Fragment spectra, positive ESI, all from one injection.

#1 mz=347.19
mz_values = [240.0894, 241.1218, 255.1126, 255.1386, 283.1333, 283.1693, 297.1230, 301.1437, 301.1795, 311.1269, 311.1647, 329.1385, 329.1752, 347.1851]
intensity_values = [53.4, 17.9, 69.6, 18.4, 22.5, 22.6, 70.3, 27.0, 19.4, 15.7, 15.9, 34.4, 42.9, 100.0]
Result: Formula: undetermined. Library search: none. RT 361 s.

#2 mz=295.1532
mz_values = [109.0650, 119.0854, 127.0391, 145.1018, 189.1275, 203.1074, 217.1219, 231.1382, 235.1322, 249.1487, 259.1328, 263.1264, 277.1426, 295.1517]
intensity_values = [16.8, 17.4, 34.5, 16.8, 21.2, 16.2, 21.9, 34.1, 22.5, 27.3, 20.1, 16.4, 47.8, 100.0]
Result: Small ions: 127.0391 C6H7O3+, 119.0854 C9H11+, 109.0650 C7H9O+. Formula: undetermined. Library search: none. RT 377 s.

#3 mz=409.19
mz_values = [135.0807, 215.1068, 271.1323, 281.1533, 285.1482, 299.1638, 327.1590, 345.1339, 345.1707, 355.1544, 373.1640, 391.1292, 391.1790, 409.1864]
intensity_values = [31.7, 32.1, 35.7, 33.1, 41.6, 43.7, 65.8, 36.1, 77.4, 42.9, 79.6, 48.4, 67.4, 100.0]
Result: Reads as calcium adduct ion (CaC17H36NO5Cl+). RT 350 s.

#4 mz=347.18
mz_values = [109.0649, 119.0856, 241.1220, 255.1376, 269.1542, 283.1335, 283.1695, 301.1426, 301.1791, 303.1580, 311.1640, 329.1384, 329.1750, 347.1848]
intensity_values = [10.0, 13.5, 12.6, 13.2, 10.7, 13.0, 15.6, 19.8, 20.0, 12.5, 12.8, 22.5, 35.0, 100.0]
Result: Small ions: 119.0856 C9H11+, 109.0649 C7H9O+. Formula: undetermined. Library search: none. RT 376 s.

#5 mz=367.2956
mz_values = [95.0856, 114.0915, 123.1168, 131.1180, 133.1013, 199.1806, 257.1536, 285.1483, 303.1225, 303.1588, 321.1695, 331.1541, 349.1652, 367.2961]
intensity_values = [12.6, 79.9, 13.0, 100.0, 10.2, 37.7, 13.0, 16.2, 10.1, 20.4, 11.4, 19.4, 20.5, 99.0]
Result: Small ions: 131.1180 C6H15N2O+, 123.1168 C9H15+, 114.0915 C6H12NO+, 95.0856 C7H11+. Formula: undetermined. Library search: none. RT 347 s.

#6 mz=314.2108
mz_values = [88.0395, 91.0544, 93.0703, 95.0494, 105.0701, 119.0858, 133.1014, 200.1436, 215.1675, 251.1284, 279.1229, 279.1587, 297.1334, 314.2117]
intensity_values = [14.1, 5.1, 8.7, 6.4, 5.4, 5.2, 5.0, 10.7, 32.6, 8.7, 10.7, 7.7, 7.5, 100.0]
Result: Small ions: 119.0858 C9H11+, 105.0701 C8H9+, 95.0494 C6H7O+, 93.0703 C7H9+, 91.0544 C7H7+, 88.0395 C3H6NO2+. Formula: undetermined. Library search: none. RT 374 s.

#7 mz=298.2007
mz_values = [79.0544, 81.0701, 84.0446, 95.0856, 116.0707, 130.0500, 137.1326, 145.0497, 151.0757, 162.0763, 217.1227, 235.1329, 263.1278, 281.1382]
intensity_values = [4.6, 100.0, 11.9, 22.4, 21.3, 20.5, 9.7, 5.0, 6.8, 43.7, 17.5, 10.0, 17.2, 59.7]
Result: Small ions: 162.0763 C6H12NO4+, 151.0757 C9H11O2+, 137.1326 C10H17+, 130.0500 C5H8NO3+, 116.0707 C5H10NO2+, 95.0856 C7H11+, 84.0446 C4H6NO+, 81.0701 C6H9+. Formula: undetermined. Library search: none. RT 378 s.

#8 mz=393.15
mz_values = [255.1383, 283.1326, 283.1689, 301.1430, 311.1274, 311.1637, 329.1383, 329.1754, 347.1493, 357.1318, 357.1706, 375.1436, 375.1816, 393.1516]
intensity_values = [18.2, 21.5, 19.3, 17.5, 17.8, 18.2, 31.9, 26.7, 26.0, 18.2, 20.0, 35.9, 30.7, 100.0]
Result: Reads as calcium adduct ion (CaC15H31NO6S+). RT 352 s.

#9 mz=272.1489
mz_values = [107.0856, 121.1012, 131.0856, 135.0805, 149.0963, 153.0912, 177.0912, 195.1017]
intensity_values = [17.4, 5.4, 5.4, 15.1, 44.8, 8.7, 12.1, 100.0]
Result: Small ions: 153.0912 C9H13O2+, 149.0963 C10H13O+, 135.0805 C9H11O+, 107.0856 C8H11+. Formula: undetermined. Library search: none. RT 346 s.

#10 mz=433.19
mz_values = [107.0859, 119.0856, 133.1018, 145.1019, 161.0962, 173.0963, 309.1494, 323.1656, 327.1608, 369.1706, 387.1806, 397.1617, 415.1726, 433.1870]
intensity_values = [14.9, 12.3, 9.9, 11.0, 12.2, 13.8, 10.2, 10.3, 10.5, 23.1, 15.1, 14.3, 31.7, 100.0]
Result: Small ions: 119.0856 C9H11+, 107.0859 C8H11+. Formula: undetermined. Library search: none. RT 372 s.

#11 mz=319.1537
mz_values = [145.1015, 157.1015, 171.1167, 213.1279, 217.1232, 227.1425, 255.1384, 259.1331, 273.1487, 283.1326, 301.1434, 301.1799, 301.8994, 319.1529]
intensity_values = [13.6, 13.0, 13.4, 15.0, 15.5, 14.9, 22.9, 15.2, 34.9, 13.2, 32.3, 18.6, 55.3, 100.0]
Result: Small ions: 171.1167 C13H15+. Formula: undetermined. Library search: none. RT 359 s.

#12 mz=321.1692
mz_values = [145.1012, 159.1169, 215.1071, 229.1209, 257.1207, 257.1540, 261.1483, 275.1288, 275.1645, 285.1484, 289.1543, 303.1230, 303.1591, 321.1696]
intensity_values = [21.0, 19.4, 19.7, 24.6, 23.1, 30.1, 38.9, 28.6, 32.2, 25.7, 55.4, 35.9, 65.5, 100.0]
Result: Small ions: 159.1169 C12H15+. Formula: undetermined. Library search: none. RT 342 s.

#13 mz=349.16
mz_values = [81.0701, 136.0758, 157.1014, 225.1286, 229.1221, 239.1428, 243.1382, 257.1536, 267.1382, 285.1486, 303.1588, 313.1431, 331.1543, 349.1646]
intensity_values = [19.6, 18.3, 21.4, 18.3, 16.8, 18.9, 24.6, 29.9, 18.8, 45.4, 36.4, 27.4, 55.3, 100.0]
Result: Reads as calcium adduct ion (CaC14H31NO4S+). RT 355 s.

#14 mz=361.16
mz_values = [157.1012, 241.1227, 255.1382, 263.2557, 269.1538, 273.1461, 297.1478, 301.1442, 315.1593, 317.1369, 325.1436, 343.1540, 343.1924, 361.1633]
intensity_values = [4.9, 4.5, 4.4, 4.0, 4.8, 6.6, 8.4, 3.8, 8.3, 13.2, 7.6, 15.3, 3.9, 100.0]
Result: Reads as calcium adduct ion (CaC15H31NO4S+). RT 342 s.

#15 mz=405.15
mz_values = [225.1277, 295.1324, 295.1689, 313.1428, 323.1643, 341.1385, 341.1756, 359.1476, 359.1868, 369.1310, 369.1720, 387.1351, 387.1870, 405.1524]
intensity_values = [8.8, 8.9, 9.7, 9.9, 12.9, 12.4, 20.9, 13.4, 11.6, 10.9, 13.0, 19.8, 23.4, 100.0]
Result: Reads as metal adduct ion. RT 351 s.

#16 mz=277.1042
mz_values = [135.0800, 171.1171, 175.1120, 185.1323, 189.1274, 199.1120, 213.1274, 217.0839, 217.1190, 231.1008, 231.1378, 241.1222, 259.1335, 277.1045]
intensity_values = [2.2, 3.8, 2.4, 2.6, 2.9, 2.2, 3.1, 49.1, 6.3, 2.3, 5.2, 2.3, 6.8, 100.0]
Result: Formula: undetermined. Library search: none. RT 346 s.

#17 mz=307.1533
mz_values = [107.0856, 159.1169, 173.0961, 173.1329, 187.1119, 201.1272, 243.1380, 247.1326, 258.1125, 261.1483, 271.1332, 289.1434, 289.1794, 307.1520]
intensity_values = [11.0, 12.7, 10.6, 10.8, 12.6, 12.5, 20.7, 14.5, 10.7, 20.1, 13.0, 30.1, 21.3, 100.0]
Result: Small ions: 173.1329 C13H17+, 159.1169 C12H15+, 107.0856 C8H11+. Formula: undetermined. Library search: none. RT 364 s.

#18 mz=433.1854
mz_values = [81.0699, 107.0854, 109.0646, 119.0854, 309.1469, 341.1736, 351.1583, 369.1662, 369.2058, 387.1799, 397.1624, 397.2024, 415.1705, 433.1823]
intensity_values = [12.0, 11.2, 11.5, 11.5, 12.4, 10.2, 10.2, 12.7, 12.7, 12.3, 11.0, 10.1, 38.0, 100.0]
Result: Small ions: 119.0854 C9H11+, 109.0646 C7H9O+, 107.0854 C8H11+, 81.0699 C6H9+. Formula: undetermined. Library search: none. RT 384 s.

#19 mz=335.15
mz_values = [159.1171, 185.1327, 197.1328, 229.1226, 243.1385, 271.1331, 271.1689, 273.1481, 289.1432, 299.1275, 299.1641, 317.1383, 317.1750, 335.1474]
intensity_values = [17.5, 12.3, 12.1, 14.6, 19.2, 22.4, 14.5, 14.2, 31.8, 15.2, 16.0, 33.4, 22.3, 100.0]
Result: Small ions: 159.1171 C12H15+. Formula: undetermined. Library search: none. RT 363 s.

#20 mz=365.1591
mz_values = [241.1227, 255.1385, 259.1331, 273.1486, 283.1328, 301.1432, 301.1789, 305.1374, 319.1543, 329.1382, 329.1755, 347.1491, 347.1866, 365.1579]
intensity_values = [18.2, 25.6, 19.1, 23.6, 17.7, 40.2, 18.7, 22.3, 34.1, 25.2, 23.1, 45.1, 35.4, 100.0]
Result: Formula: undetermined. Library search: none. RT 368 s.

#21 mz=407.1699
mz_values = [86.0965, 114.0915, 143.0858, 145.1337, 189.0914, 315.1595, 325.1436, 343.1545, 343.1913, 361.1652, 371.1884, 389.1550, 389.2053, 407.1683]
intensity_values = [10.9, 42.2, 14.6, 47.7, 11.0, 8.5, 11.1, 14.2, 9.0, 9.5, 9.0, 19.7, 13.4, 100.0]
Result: Reads as metal adduct ion. RT 368 s.

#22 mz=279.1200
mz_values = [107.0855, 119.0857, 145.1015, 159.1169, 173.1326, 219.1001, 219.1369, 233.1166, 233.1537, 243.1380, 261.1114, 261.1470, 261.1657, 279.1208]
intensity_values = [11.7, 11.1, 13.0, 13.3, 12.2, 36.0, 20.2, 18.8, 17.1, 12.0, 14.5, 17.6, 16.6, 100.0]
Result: Small ions: 119.0857 C9H11+, 107.0855 C8H11+. Formula: undetermined. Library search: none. RT 371 s.

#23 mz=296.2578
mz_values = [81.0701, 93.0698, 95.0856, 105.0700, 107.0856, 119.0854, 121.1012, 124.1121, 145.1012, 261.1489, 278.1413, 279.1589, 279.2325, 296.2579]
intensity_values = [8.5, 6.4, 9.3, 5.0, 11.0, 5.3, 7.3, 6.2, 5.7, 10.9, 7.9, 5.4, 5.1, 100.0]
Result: Small ions: 124.1121 C8H14N+, 107.0856 C8H11+, 95.0856 C7H11+, 93.0698 C7H9+, 81.0701 C6H9+. Formula: undetermined. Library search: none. RT 344 s.

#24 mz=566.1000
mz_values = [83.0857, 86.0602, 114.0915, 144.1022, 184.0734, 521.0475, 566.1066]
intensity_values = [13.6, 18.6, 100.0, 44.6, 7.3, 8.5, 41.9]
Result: Small ions: 144.1022 C7H14NO2+, 114.0915 C6H12NO+, 86.0602 C4H8NO+, 83.0857 C6H11+. Formula: undetermined. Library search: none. RT 383 s.

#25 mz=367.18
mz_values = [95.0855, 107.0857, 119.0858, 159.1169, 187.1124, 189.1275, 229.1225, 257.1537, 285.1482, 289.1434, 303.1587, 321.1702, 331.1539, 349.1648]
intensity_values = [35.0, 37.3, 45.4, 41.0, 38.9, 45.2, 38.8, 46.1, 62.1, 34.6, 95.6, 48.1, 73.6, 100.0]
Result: Reads as calcium adduct ion (CaC18H31O5+). RT 376 s.

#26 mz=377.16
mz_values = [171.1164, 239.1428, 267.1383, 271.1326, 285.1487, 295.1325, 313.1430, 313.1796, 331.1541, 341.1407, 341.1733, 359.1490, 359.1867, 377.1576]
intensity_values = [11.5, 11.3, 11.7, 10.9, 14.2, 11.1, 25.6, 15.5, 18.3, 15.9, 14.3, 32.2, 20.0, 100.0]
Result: Formula: undetermined. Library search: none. RT 373 s.

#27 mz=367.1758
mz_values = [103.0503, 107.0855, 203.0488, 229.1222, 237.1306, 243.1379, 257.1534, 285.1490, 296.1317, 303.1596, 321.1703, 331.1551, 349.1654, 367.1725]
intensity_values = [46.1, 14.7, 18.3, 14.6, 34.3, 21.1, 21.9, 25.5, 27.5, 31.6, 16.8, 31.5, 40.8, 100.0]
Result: Small ions: 107.0855 C8H11+, 103.0503 C3H7N2O2+. Formula: undetermined. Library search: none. RT 363 s.

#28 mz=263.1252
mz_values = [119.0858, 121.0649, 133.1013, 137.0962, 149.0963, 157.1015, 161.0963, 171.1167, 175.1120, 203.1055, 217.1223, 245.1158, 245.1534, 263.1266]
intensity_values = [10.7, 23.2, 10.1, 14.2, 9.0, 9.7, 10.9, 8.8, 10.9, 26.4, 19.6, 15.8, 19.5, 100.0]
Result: Small ions: 149.0963 C10H13O+, 137.0962 C9H13O+, 121.0649 C8H9O+, 119.0858 C9H11+. Formula: undetermined. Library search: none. RT 363 s.

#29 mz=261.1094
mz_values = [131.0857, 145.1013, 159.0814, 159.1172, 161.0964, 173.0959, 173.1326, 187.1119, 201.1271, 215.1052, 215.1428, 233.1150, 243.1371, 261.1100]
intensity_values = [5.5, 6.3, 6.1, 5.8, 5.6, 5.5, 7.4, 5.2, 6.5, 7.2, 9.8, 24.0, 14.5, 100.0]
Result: Small ions: 159.1172 C12H15+, 131.0857 C10H11+. Formula: undetermined. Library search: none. RT 367 s.

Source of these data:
Source given for the study: environmental samples
Mass spectrometer: Q Exactive
Extract: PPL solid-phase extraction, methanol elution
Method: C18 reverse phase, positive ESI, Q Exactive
Material: seawater dissolved organic matter
Latitude and longitude as deposited: 34.85 N, 121.53 W
Dataset: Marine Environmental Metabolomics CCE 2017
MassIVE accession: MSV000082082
